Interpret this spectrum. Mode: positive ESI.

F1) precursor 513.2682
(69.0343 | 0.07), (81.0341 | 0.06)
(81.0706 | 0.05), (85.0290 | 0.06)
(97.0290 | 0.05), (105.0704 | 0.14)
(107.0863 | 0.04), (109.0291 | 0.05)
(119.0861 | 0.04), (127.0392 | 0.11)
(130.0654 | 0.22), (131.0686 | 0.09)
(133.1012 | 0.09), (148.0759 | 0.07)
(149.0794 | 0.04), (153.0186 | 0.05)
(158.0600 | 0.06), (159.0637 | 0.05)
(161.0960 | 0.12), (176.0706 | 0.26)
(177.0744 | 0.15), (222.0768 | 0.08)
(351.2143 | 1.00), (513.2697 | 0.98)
Fragments with one fitting formula: 161.0960 C11H13O+, 158.0600 C10H8NO+, 133.1012 C10H13+, 130.0654 C9H8N+, 127.0392 C6H7O3+, 109.0291 C6H5O2+, 105.0704 C8H9+, 85.0290 C4H5O2+, 81.0341 C5H5O+. Often a marker: 130.0654 (indole methylene); isomers are possible. Formula: undetermined. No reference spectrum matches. Energy setting: 27.5.

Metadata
Species named by the depositors: Punica granatum
MS platform: Q Exactive
Title: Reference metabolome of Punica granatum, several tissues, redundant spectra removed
